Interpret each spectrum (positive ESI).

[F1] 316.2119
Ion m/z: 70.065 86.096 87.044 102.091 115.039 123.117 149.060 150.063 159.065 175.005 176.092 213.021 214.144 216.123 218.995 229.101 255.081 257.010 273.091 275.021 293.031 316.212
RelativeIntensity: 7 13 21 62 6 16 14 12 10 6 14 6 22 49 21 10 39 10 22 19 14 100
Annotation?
Ion C16H30NO5+, likely [M+H]+ of C16H29NO5; structure open. Retention 30 s.
Candidates for C16H29NO5 [M+H]+, with the chance of each: COC(=O)CCC(=O)OCCN1C(C)(C)CC(O)CC1(C)C, p=0.38 | C=C(CC(=O)OC)OOCCN1C(C)(C)CC(O)CC1(C)C, p=0.17 | COC(=O)CCC(=O)OCCN1C(C)(C)CCC(O)C1(C)C, p=0.06 | something else, p=0.39
Fragment ions: 316.212 = C16H30NO5+ precursor | 216.123 = C10H18NO4+ | 214.144 = C11H20NO3+ | 176.092 = C7H14NO4+ | 159.065 = C7H11O4+ | 149.060 = C9H9O2+ | 123.117 = C9H15+ | 115.039 = C5H7O3+ | 102.091 = C5H12NO+ | 87.044 = C4H7O2+ | 86.096 = C5H12N+ | 70.065 = C4H8N+

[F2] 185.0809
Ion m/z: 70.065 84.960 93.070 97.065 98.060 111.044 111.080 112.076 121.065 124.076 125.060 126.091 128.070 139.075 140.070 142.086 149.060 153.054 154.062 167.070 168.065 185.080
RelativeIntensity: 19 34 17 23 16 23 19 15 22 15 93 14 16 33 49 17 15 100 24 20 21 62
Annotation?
Precursor loses CH4O to 153.054, CH2O2 to 139.075, C2H4O2 to 125.060, CH2O2 + H2O to 121.065. Fragments with one fitting formula: 153.054 C8H9O3+, 140.070 C7H10NO2+, 139.075 C8H11O2+, 128.070 C6H10NO2+, 125.060 C7H9O2+, 124.076 C7H10NO+, 121.065 C8H9O+, 112.076 C6H10NO+, 111.080 C7H11O+, 111.044 C6H7O2+, 97.065 C6H9O+, 93.070 C7H9+. Retention 23 s.

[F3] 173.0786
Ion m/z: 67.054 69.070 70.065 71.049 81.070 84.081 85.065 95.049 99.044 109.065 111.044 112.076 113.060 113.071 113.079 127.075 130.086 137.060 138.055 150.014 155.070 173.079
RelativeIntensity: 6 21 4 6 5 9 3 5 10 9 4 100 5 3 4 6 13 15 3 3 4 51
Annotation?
Ion formula probably C6H14NaO4+. The call may need more than this one scan. Much of the strong signal is not assigned to this ion. Retention 28 s.

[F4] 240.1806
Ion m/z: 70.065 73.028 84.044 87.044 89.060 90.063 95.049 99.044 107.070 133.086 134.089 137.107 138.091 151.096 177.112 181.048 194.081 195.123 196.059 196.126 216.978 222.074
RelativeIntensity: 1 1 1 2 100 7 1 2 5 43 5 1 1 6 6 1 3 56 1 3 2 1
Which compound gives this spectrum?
Likely 3,6,9,12-Tetraoxatetradecan-1-ol, CCOCCOCCOCCOCCO (C10H22O5, [M+NH4]+). Class: Organooxygen compounds. Retention 22 s.
Candidates for C10H22O5 [M+NH4]+, with the chance of each: 3,6,9,12-Tetraoxatetradecan-1-ol, CCOCCOCCOCCOCCO, p=0.76 | something else, p=0.24
Fragment ions: 195.123 = C8H19O5+ | 177.112 = C8H17O4+ | 151.096 = C6H15O4+ (*OCCOCCOCCO) | 107.070 = C4H11O3+ (*OCCOCCO) | 89.060 = C4H9O2+

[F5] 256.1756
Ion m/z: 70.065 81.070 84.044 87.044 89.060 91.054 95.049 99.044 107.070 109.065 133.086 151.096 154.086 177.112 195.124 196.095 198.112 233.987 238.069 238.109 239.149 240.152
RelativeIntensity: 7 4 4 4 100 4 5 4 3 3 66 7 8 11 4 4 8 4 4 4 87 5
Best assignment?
Likely pentaethylene glycol, OCCOCCOCCOCCOCCO (C10H22O6, [M+NH4]+). Class: Organooxygen compounds. Retention 22 s.
Candidates for C10H22O6 [M+NH4]+, with the chance of each: pentaethylene glycol, OCCOCCOCCOCCOCCO, p=0.88 | something else, p=0.12
Fragment ions: 239.149 = C10H23O6+ | 177.112 = C8H17O4+ (*CCOCCOCCOCCO) | 154.086 = C8H12NO2+ | 151.096 = C6H15O4+ (*OCCOCCOCCO) | 133.086 = C6H13O3+ (*CCOCCOCCO) | 99.044 = C5H7O2+ | 95.049 = C6H7O+ | 89.060 = C4H9O2+ (*CCOCCO) | 87.044 = C4H7O2+

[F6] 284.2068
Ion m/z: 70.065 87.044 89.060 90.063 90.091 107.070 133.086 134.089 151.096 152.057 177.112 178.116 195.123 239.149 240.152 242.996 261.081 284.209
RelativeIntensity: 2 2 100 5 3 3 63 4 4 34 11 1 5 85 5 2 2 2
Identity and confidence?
[M+NH4]+ of C12H26O6; best candidate, uncertain: 3,6,9,12,15-Pentaoxaheptadecan-1-ol, CCOCCOCCOCCOCCOCCO. Class: Organooxygen compounds. Retention 22 s.
Candidates for C12H26O6 [M+NH4]+, with the chance of each: 3,6,9,12,15-Pentaoxaheptadecan-1-ol, CCOCCOCCOCCOCCOCCO, p=0.54 | something else, p=0.46
Fragment ions: 284.209 = C12H30NO6+ precursor | 239.149 = C10H23O6+ | 195.123 = C8H19O5+ | 133.086 = C6H13O3+ | 89.060 = C4H9O2+

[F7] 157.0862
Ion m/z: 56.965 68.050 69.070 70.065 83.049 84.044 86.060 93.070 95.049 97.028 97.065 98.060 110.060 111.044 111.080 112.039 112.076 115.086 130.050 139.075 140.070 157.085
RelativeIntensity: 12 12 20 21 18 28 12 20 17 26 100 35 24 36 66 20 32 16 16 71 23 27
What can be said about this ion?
Precursor loses H2O to 139.075, CH2O2 to 111.080, C2H6O to 111.044, C2H4O2 to 97.065. Fragments with one fitting formula: 115.086 C5H11N2O+, 112.076 C6H10NO+, 112.039 C5H6NO2+, 111.080 C7H11O+, 111.044 C6H7O2+, 110.060 C6H8NO+, 98.060 C5H8NO+, 97.065 C6H9O+, 97.028 C5H5O2+, 95.049 C6H7O+, 93.070 C7H9+, 86.060 C4H8NO+, 84.044 C4H6NO+, 83.049 C5H7O+, 69.070 C5H9+. Retention 22 s.

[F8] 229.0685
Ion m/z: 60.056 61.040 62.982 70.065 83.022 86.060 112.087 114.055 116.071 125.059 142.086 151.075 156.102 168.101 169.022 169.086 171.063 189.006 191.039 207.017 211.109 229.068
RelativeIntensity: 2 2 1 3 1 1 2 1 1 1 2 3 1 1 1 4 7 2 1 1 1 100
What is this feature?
Fragments with one fitting formula: 125.059 C7H9O2+, 86.060 C4H8NO+, 70.065 C4H8N+. Retention 19 s.

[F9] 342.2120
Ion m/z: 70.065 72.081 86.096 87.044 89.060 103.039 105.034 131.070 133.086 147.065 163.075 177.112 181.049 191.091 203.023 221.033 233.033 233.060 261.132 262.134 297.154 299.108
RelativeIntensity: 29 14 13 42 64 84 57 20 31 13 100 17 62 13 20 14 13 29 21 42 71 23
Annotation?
Ion formula probably C14H32NO8+. Retention 35 s.
Fragment ions: 297.154 = C12H25O8+ | 181.049 = C9H9O4+ | 177.112 = C8H17O4+ | 163.075 = C10H11O2+ | 147.065 = C6H11O4+ | 133.086 = C6H13O3+ | 131.070 = C6H11O3+ | 105.034 = C7H5O+ | 103.039 = C4H7O3+ | 89.060 = C4H9O2+ | 87.044 = C4H7O2+

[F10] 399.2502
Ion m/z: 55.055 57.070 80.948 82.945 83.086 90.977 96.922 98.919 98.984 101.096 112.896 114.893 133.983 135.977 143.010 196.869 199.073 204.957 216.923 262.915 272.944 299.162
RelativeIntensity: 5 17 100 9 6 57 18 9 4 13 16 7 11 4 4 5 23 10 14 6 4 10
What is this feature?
Ion formula probably C18H40O7P+. Much of the strong signal is not assigned to this ion. Retention 14 s.

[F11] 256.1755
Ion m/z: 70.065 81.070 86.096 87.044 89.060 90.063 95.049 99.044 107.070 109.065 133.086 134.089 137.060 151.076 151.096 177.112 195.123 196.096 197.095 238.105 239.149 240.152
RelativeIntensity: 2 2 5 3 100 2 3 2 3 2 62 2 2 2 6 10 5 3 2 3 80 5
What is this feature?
Likely pentaethylene glycol, OCCOCCOCCOCCOCCO (C10H22O6, [M+NH4]+). Retention 33 s.
Candidates for C10H22O6 [M+NH4]+, with the chance of each: pentaethylene glycol, OCCOCCOCCOCCOCCO, p=0.90 | something else, p=0.10
Fragment ions: 239.149 = C10H23O6+ | 195.123 = C8H19O5+ (*OCCOCCOCCOCCO) | 177.112 = C8H17O4+ (*CCOCCOCCOCCO) | 151.096 = C6H15O4+ (*OCCOCCOCCO) | 133.086 = C6H13O3+ (*CCOCCOCCO) | 89.060 = C4H9O2+ (*CCOCCO)

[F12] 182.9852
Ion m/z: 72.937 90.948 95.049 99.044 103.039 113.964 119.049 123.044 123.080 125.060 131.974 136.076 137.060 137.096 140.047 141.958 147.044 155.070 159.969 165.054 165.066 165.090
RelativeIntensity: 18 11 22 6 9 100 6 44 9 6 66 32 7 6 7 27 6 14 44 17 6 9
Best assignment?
Reads as iron adduct ion (FeC5H7N2O2+). Retention 25 s.

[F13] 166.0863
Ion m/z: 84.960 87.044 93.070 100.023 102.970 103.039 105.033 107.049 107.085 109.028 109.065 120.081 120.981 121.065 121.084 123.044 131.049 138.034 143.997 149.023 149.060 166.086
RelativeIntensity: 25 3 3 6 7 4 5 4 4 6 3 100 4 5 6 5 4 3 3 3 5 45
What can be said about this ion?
Likely Phenylalanine, NC(Cc1ccccc1)C(=O)O (C9H11NO2, [M+H]+). Class: Carboxylic acids and derivatives. Retention 23 s.
Candidates for C9H11NO2 [M+H]+, with the chance of each: Phenylalanine, NC(Cc1ccccc1)C(=O)O, p=0.90 | something else, p=0.10
Fragment ions: 166.086 = C9H12NO2+ precursor | 149.060 = C9H9O2+ | 123.044 = C7H7O2+ | 121.065 = C8H9O+ | 120.081 = C8H10N+ phenylalanine immonium | 109.028 = C6H5O2+ | 107.049 = C7H7O+ | 105.033 = C7H5O+

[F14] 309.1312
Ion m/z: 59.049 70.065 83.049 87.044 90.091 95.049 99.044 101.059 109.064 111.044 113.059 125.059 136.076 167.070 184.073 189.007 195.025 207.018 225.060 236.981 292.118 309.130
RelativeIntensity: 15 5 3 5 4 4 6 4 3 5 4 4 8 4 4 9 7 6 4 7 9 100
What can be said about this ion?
Fragments with one fitting formula: 136.076 C8H10NO+, 125.059 C7H9O2+, 111.044 C6H7O2+, 109.064 C7H9O+, 101.059 C5H9O2+, 99.044 C5H7O2+, 95.049 C6H7O+, 90.091 C4H12NO+, 87.044 C4H7O2+, 83.049 C5H7O+, 70.065 C4H8N+, 59.049 C3H7O+. Retention 27 s.

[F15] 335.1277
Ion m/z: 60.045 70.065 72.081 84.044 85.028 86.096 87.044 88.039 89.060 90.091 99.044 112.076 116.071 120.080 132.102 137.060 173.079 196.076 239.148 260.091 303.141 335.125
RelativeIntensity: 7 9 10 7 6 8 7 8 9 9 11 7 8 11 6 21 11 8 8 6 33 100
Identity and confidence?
Fragments with one fitting formula: 132.102 C6H14NO2+, 120.080 C8H10N+, 116.071 C5H10NO2+, 112.076 C6H10NO+, 99.044 C5H7O2+, 90.091 C4H12NO+, 89.060 C4H9O2+, 88.039 C3H6NO2+, 87.044 C4H7O2+, 86.096 C5H12N+, 85.028 C4H5O2+, 84.044 C4H6NO+, 72.081 C4H10N+, 70.065 C4H8N+, 60.045 C2H6NO+. Retention 27 s.

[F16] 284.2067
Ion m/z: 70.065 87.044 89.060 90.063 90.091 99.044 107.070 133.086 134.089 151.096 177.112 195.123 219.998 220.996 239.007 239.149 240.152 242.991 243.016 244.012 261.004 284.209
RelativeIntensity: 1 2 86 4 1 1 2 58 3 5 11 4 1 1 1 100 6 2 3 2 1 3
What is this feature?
[M+NH4]+ of C12H26O6; best candidate, uncertain: 3,6,9,12,15-Pentaoxaheptadecan-1-ol, CCOCCOCCOCCOCCOCCO. Retention 33 s.
Candidates for C12H26O6 [M+NH4]+, with the chance of each: 3,6,9,12,15-Pentaoxaheptadecan-1-ol, CCOCCOCCOCCOCCOCCO, p=0.55 | something else, p=0.45
Fragment ions: 284.209 = C12H30NO6+ precursor | 239.149 = C10H23O6+ | 195.123 = C8H19O5+ | 151.096 = C6H15O4+ | 133.086 = C6H13O3+ | 89.060 = C4H9O2+

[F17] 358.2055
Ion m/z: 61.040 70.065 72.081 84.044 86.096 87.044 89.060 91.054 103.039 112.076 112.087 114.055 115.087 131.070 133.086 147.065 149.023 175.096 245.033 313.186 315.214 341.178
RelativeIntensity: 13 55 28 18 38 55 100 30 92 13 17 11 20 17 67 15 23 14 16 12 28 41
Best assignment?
Tentative formulas, best first: C14H32NO9+ (75% of fragment height); C18H32NO4S+ (81% of fragment height). Precursor loses NH3 to 341.178. Fragments with one fitting formula: 147.065 C6H11O4+, 133.086 C6H13O3+, 131.070 C6H11O3+, 115.087 C5H11N2O+, 114.055 C5H8NO2+, 112.087 C5H10N3+, 112.076 C6H10NO+, 103.039 C4H7O3+, 91.054 C7H7+, 89.060 C4H9O2+, 87.044 C4H7O2+, 86.096 C5H12N+, 84.044 C4H6NO+, 72.081 C4H10N+, 70.065 C4H8N+. Retention 27 s.

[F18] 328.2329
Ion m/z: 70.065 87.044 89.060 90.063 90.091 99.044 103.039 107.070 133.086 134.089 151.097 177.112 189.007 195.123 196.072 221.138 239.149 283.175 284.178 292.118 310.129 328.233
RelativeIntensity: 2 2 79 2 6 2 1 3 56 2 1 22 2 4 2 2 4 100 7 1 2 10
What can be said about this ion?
[M+NH4]+ of C14H30O7; best candidate, uncertain: CCOCCOCCOCCOCCOCCOCCO. Retention 23 s.
Candidates for C14H30O7 [M+NH4]+, with the chance of each: CCOCCOCCOCCOCCOCCOCCO, p=0.62 | something else, p=0.38
Fragment ions: 328.233 = C14H34NO7+ precursor | 283.175 = C12H27O7+ | 239.149 = C10H23O6+ | 177.112 = C8H17O4+ | 133.086 = C6H13O3+ | 89.060 = C4H9O2+

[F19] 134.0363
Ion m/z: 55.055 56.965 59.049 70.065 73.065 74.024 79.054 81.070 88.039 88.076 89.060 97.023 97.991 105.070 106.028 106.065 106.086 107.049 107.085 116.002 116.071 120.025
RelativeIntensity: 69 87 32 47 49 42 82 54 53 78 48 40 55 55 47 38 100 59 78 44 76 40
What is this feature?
Fragments with one fitting formula: 73.065 C4H9O+, 70.065 C4H8N+, 59.049 C3H7O+, 55.055 C4H7+. Retention 34 s.

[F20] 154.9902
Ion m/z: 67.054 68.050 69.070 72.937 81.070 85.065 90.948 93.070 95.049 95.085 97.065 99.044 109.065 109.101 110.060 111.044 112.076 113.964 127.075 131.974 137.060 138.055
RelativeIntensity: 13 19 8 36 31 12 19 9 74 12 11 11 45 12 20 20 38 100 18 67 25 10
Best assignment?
Reads as iron adduct ion (FeC4H7N2O+). Retention 28 s.

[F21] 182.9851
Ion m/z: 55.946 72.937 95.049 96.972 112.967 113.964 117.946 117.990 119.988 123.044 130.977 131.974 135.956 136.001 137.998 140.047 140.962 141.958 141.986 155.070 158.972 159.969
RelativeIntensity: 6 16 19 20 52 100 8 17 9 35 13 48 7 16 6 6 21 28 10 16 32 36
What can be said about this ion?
Likely inorganic or metal-containing ion. Retention 14 s.

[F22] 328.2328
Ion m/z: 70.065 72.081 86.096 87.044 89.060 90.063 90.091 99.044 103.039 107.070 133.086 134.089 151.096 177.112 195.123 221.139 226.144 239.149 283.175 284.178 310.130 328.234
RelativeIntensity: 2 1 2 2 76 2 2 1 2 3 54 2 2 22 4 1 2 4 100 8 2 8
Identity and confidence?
[M+NH4]+ of C14H30O7; best candidate, uncertain: CCOCCOCCOCCOCCOCCOCCO. Retention 33 s.
Candidates for C14H30O7 [M+NH4]+, with the chance of each: CCOCCOCCOCCOCCOCCOCCO, p=0.62 | something else, p=0.38
Fragment ions: 328.234 = C14H34NO7+ precursor | 283.175 = C12H27O7+ | 239.149 = C10H23O6+ | 195.123 = C8H19O5+ | 177.112 = C8H17O4+ | 133.086 = C6H13O3+ | 89.060 = C4H9O2+

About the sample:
Source given for the study: built environment
MS platform: Q Exactive
This injection: method: C18 positive ESI Q Exactive Plus; surface location: stair_handrail; extract: 50% ethanol; material: metal surface swab; setting: office building
Title: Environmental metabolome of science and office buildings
